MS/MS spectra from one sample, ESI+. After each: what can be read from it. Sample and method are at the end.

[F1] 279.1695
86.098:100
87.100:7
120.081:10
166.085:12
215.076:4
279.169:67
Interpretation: Best ion formula, uncertain: C15H23N2O3+. Much of the strong signal is not assigned to this ion. Observed at 145 s.

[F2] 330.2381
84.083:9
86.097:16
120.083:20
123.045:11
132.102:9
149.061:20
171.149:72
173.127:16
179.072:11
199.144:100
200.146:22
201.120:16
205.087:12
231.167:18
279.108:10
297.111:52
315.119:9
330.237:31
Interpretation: Likely formula C16H31N3O4 ([M+H]+, ion C16H32N3O4+). Observed at 145 s.

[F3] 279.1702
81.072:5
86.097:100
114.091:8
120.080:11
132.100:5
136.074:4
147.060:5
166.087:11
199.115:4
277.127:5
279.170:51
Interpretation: The ion is C15H23N2O3+. Observed at 146 s.

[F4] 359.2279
84.083:7
86.098:36
120.078:6
132.101:13 [C6H14NO2+]
138.089:6
141.102:11 [C7H13N2O+]
155.119:27
183.113:20 [C9H15N2O2+ (C7H16N2O3 lost)]
200.138:100 [C9H18N3O2+ (C7H13NO3 lost)]
201.138:9 [C13H17N2+ (C3H14N2O5 lost)]
202.111:5
228.133:72 [C10H18N3O3+ (C6H13NO2 lost)]
229.139:12
245.184:7 [C12H25N2O3+ (C4H6N2O2 lost)]
325.172:5
342.197:9
357.189:6
359.226:16 [C16H31N4O5+ precursor]
Interpretation: Tentatively Asn-Leu-Ile, CCC(C)C(NC(=O)C(CC(C)C)NC(=O)C(N)CC(N)=O)C(=O)O or a related isomer (C16H30N4O5, [M+H]+). Class: Polypeptides. Estimated probability 0.51. Observed at 146 s.

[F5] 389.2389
84.081:9 [C5H10N+]
86.098:33
120.083:9
129.101:7
130.085:8 [C6H12NO2+]
159.072:7
173.129:100 [C8H17N2O2+]
189.123:97 [C8H17N2O3+]
190.127:12
201.123:70 [C9H17N2O3+ (C8H16N2O3 lost)]
203.140:9 [C9H19N2O3+ (C8H14N2O3 lost)]
261.090:14
314.209:38
315.207:9
387.101:7
387.190:12
387.257:20
389.237:43 [C17H33N4O6+ precursor]
Interpretation: Likely formula C17H32N4O6 ([M+H]+, ion C17H33N4O6+). A better scan would help confirm this. Estimated probability 0.88. Observed at 146 s.

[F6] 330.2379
86.098:15
120.082:5
128.110:7
129.106:7
132.104:8
149.061:7
171.148:22 [C9H19N2O+ (C7H13NO3 lost)]
173.128:100 [C8H17N2O2+ (C8H15NO2 lost)]
174.134:11
199.144:21 [C10H19N2O2+ (C6H13NO2 lost)]
201.122:66 [C9H17N2O3+ (C7H15NO lost)]
231.167:7
245.187:5
248.157:5
297.112:19
330.241:7 [C16H32N3O4+ precursor]
Interpretation: Likely formula C16H31N3O4 ([M+H]+, ion C16H32N3O4+). Estimated probability 0.75. Observed at 146 s.

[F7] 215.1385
109.103:10
126.130:5
137.098:17
154.123:90 [C9H16NO+ (CH3NO2 lost)]
155.128:8
172.104:5
172.133:100 [C9H18NO2+ (HNCO lost)]
173.135:12
196.135:6
197.128:34 [C10H17N2O2+ (H2O lost)]
205.116:4
215.139:23 [C10H19N2O3+ precursor]
Interpretation: Likely formula C10H18N2O3 ([M+H]+, ion C10H19N2O3+). A better scan would help confirm this. Estimated probability 0.92. Observed at 146 s.
Possible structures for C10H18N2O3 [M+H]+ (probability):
  Dethiobiotin, CC1NC(=O)NC1CCCCCC(=O)O (0.23)
  other (0.77)

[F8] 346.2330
84.084:11
86.098:30
101.072:9
104.056:7
114.067:27
120.080:9 [C8H10N+]
136.077:8
142.125:8
187.144:100 [C9H19N2O2+ (C7H13NO3 lost)]
210.085:6
215.139:79 [C10H19N2O3+ (C6H13NO2 lost)]
216.144:9
231.118:7
285.119:6
329.173:9
331.125:7
344.166:16
344.215:12
Interpretation: Best ion formula, uncertain: C16H32N3O5+. Estimated probability 0.58. Observed at 146 s.
Possible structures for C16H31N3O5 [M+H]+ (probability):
  Thr-Ile-Ile, CCC(C)C(NC(=O)C(NC(=O)C(N)C(C)O)C(C)CC)C(=O)O (0.21)
  Thr-Leu-Ile, CCC(C)C(NC(=O)C(CC(C)C)NC(=O)C(N)C(C)O)C(=O)O (0.10)
  Thr-Ile-Leu, CCC(C)C(NC(=O)C(N)C(C)O)C(=O)NC(CC(C)C)C(=O)O (0.09)
  Thr-Leu-Leu, CC(C)CC(NC(=O)C(CC(C)C)NC(=O)C(N)C(C)O)C(=O)O (0.08)
  other (0.52)

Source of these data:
Sample origin: Mus musculus
Instrument: maXis
Preparation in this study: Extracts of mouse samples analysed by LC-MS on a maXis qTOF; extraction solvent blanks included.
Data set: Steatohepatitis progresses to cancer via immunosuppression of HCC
